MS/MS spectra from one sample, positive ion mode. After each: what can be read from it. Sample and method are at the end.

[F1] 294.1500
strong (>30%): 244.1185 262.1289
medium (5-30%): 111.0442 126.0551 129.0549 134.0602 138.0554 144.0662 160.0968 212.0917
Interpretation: Low-mass fragments fit 160.0968 C7H14NO3+, 144.0662 C6H10NO3+, 138.0554 C7H8NO2+, 129.0549 C6H9O3+, 111.0442 C6H7O2+. Formula: undetermined. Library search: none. It comes off at 67 s.

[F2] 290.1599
strong (>30%): 216.1234 [C10H18NO4+ (loss of C3H6O2)]
medium (5-30%): 110.0602 [C6H8NO+] 115.0755 [C6H11O2+] 127.0755 [C7H11O2+] 142.0864 [C7H12NO2+] 152.0708 [C8H10NO2+] 184.0970 [C9H14NO3+]
weak (<5%): 85.0649 123.0441 173.0813 [C8H13O4+]
Interpretation: Best ion formula, uncertain: C13H24NO6+. It comes off at 187 s.

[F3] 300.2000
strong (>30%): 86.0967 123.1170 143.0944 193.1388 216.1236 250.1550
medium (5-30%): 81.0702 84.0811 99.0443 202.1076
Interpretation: Low-mass fragments fit 123.1170 C9H15+, 99.0443 C5H7O2+, 86.0967 C5H12N+, 84.0811 C5H10N+, 81.0702 C6H9+. Often a marker: 86.0967 (leucine or isoleucine immonium), 84.0811 (lysine or pipecolate immonium); isomers are possible. Formula: undetermined. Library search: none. It comes off at 227 s.

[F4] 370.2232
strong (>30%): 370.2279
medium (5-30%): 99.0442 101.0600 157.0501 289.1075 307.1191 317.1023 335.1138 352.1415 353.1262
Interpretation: Reads as metal adduct ion. It comes off at 207 s.

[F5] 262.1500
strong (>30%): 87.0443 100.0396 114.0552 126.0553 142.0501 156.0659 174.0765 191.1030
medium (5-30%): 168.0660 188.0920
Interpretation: Formula: undetermined. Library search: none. It comes off at 115 s.

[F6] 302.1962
strong (>30%): 102.0915 [C5H12NO+] 302.1982 [precursor]
medium (5-30%): 81.0701 [C6H9+] 123.1169 [C9H15+] 202.1075 [C9H16NO4+]
weak (<5%): 84.0810 [C5H10N+] 128.1071 162.0761
Interpretation: Tentatively CC1(C)CC(OC(=O)CCC(=O)O)CC(C)(C)N1CCO or a related isomer (C15H27NO5, [M+H]+). It comes off at 40 s.
Candidates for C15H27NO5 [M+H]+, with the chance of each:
  CC1(C)CC(O)CC(C)(C)N1CCOC(=O)CCC(=O)O 0.30
  CC1(C)CC(OC(=O)CCC(=O)O)CC(C)(C)N1CCO 0.30
  something else 0.40

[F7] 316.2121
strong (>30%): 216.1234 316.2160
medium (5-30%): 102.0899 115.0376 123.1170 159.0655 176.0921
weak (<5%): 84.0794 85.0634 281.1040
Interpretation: Low-mass fragments fit 159.0655 C7H11O4+, 123.1170 C9H15+. Formula: undetermined. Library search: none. It comes off at 179 s.

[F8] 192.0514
strong (>30%): 119.9937 [C3H6NS2+ (loss of C4H8O)] 192.0513 [precursor]
medium (5-30%): 88.0217 [C3H6NS+]
weak (<5%): 119.0493
Interpretation: Ion C7H14NOS2+, likely [M+H]+ of C7H13NOS2; structure open. This scan alone may not settle the call. It comes off at 40 s.

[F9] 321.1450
strong (>30%): 321.1454 [precursor]
medium (5-30%): 243.1149 271.1082 [C15H15N2O3+ (loss of CH6O2)] 275.1373 277.1549 [C15H21N2O3+ (loss of CO2)] 289.1187 [C15H17N2O4+ (loss of CH4O)] 303.1332 303.1686
weak (<5%): 245.1292 [C14H17N2O2+ (loss of C2H4O3)] 261.1258
Interpretation: The ion is C16H21N2O5+. It comes off at 206 s.

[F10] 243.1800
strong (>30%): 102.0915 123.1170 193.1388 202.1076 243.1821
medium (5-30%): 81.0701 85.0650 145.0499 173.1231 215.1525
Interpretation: Low-mass fragments fit 102.0915 C5H12NO+. Formula: undetermined. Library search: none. It comes off at 148 s.

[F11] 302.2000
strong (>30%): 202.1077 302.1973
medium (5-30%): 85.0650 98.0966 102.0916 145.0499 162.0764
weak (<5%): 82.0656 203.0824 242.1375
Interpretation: Low-mass fragments fit 102.0916 C5H12NO+, 98.0966 C6H12N+, 85.0650 C5H9O+, 82.0656 C5H8N+. Formula: undetermined. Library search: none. It comes off at 98 s.

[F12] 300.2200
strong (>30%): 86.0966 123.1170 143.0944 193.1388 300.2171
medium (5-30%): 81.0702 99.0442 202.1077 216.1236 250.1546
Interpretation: Low-mass fragments fit 123.1170 C9H15+, 99.0442 C5H7O2+, 86.0966 C5H12N+, 81.0702 C6H9+. Often a marker: 86.0966 (leucine or isoleucine immonium); isomers are possible. Formula: undetermined. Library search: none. It comes off at 227 s.

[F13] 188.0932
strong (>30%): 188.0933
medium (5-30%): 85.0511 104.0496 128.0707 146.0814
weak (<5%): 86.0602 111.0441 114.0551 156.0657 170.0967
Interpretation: Low-mass fragments fit 156.0657 C7H10NO3+, 146.0814 C6H12NO3+, 128.0707 C6H10NO2+, 114.0551 C5H8NO2+, 111.0441 C6H7O2+, 86.0602 C4H8NO+. Formula: undetermined. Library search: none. It comes off at 181 s.

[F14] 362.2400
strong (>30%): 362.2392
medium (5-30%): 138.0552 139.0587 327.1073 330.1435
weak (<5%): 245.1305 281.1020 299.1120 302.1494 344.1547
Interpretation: Low-mass fragments fit 138.0552 C7H8NO2+. Formula: undetermined. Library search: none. It comes off at 224 s.

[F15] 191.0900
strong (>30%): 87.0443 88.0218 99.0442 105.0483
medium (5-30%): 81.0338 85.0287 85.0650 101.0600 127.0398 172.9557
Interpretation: Low-mass fragments fit 101.0600 C5H9O2+, 99.0442 C5H7O2+, 87.0443 C4H7O2+, 85.0650 C5H9O+, 85.0287 C4H5O2+. Formula: undetermined. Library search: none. It comes off at 88 s.

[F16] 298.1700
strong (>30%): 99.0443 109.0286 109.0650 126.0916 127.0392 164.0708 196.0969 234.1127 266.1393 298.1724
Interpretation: Low-mass fragments fit 126.0916 C7H12NO+, 109.0650 C7H9O+. Formula: undetermined. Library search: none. It comes off at 232 s.

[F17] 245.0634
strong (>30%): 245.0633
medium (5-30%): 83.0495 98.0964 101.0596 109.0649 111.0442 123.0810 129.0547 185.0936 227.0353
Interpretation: Low-mass fragments fit 129.0547 C6H9O3+, 101.0596 C5H9O2+, 83.0495 C5H7O+. Formula: undetermined. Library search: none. It comes off at 63 s.

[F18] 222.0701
strong (>30%): 204.0593 [C10H10N3S+ (loss of H2O)]
medium (5-30%): 151.0327 [C7H7N2S+ (loss of C3H5NO)] 177.0484 [C9H9N2S+ (loss of CH3NO)] 194.0749 [C9H12N3S+ (loss of CO)] 222.0701 [precursor]
weak (<5%): 176.0279
Interpretation: Ion C10H12N3OS+, likely [M+H]+ of C10H11N3OS; structure open. It comes off at 208 s.

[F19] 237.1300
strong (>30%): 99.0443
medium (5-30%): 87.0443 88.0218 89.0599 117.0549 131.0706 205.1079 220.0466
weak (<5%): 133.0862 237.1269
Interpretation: Formula: undetermined. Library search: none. It comes off at 201 s.

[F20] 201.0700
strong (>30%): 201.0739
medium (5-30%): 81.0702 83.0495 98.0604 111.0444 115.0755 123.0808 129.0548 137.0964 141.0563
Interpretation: Low-mass fragments fit 123.0808 C8H11O+, 115.0755 C6H11O2+, 111.0444 C6H7O2+, 98.0604 C5H8NO+, 83.0495 C5H7O+, 81.0702 C6H9+. Formula: undetermined. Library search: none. It comes off at 105 s.

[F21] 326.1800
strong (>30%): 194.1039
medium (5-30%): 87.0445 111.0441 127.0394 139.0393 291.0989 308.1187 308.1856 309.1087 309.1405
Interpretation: Low-mass fragments fit 139.0393 C7H7O3+, 127.0394 C6H7O3+, 111.0441 C6H7O2+, 87.0445 C4H7O2+. Formula: undetermined. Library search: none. It comes off at 97 s.

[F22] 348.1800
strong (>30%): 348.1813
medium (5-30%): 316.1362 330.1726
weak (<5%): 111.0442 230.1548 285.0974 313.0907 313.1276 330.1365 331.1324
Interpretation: Low-mass fragments fit 111.0442 C6H7O2+. Formula: undetermined. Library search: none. It comes off at 197 s.

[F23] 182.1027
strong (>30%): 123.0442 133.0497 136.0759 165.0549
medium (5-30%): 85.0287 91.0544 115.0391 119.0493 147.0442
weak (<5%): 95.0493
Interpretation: Ion C6H16NO5+, likely [M+NH4]+ of C6H12O5; structure open. Much of the strong signal is not assigned to this ion. It comes off at 54 s.

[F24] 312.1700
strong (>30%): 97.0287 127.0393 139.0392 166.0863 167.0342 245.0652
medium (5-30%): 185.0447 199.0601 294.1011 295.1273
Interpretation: Low-mass fragments fit 97.0287 C5H5O2+. Formula: undetermined. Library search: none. It comes off at 75 s.

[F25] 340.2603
strong (>30%): 209.1653 [C12H21N2O+] 322.2493 [C18H32N3O2+ (loss of H2O)] 340.2596 [precursor]
medium (5-30%): 96.0809 [C6H10N+] 113.1075 [C6H13N2+] 114.0915 [C6H12NO+] 226.1919 [C12H24N3O+] 227.1758 [C12H23N2O2+]
weak (<5%): 228.1597 322.1297
Interpretation: Likely O=C1CCCCCNC(=O)CCCCCNC(=O)CCCCCN1 (C18H33N3O3, [M+H]+). It comes off at 223 s.
Candidates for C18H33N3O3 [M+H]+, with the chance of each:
  O=C1CCCCCNC(=O)CCCCCNC(=O)CCCCCN1 0.75
  something else 0.25

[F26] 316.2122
strong (>30%): 216.1235 [C10H18NO4+] 316.2140 [precursor]
medium (5-30%): 115.0391 [C5H7O3+] 159.0654 [C7H11O4+] 176.0920 [C7H14NO4+]
weak (<5%): 84.0799 [C5H10N+] 85.0639 [C5H9O+] 99.0430 102.0914 [C5H12NO+] 123.1169
Interpretation: [M+H]+ of C16H29NO5; best candidate, uncertain: COC(=O)CCC(=O)OCCN1C(C)(C)CC(O)CC1(C)C. It comes off at 42 s.
Candidates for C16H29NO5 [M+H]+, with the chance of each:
  COC(=O)CCC(=O)OCCN1C(C)(C)CC(O)CC1(C)C 0.66
  C=C(CC(=O)OC)OOCCN1C(C)(C)CC(O)CC1(C)C 0.06
  COC(=O)CCC(=O)OCCN1C(C)(C)CCC(O)C1(C)C 0.03
  something else 0.25

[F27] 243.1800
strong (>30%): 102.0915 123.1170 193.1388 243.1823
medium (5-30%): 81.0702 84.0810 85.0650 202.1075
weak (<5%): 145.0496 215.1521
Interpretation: Low-mass fragments fit 102.0915 C5H12NO+, 84.0810 C5H10N+, 81.0702 C6H9+. Formula: undetermined. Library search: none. It comes off at 40 s.

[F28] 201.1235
strong (>30%): 114.0552 [C5H8NO2+ (loss of C4H9NO)]
medium (5-30%): 201.1247 [precursor]
weak (<5%): 95.0492 111.0442 141.0553
Interpretation: Ion C9H17N2O3+, likely [M+H]+ of C9H16N2O3; structure open. It comes off at 168 s.
Candidates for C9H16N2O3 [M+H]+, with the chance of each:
  dimorpholin-4-ylmethanone, O=C(N1CCOCC1)N1CCOCC1 0.46
  something else 0.54

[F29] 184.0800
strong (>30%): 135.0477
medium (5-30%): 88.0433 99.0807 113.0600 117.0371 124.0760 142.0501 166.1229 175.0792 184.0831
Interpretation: Low-mass fragments fit 124.0760 C7H10NO+, 99.0807 C6H11O+. Formula: undetermined. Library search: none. It comes off at 72 s.

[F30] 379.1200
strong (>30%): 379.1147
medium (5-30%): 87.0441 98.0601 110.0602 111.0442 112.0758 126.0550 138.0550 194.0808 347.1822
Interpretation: Low-mass fragments fit 138.0550 C7H8NO2+, 126.0550 C6H8NO2+, 112.0758 C6H10NO+, 111.0442 C6H7O2+, 110.0602 C6H8NO+, 98.0601 C5H8NO+, 87.0441 C4H7O2+. Formula: undetermined. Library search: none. It comes off at 39 s.

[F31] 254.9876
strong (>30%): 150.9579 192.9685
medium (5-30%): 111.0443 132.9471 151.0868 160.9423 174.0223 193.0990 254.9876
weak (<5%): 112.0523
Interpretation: Formula: undetermined. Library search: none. It comes off at 131 s.

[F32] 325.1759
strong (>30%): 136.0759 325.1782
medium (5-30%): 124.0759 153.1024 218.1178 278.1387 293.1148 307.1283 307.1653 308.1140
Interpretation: Neutral losses: H2O to 307.1653. Low-mass fragments fit 153.1024 C8H13N2O+, 136.0759 C8H10NO+, 124.0759 C7H10NO+. Often a marker: 136.0759 (tyrosine immonium); isomers are possible. Formula: undetermined. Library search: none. It comes off at 179 s.

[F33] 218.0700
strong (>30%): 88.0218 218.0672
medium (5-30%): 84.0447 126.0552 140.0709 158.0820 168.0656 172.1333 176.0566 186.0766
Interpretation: Low-mass fragments fit 140.0709 C7H10NO2+, 126.0552 C6H8NO2+, 84.0447 C4H6NO+. Formula: undetermined. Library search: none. It comes off at 106 s.

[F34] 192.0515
strong (>30%): 119.9938 [C3H6NS2+ (loss of C4H8O)] 192.0513 [precursor]
medium (5-30%): 88.0217 [C3H6NS+]
weak (<5%): 119.0494
Interpretation: Ion C7H14NOS2+, likely [M+H]+ of C7H13NOS2; structure open. This scan alone may not settle the call. It comes off at 65 s.

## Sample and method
Source given for the study: environmental samples
MS platform: Q Exactive
Extract: solid-phase extraction (PPL)
Material: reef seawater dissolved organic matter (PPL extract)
Setting: coral reef, Moorea
Project: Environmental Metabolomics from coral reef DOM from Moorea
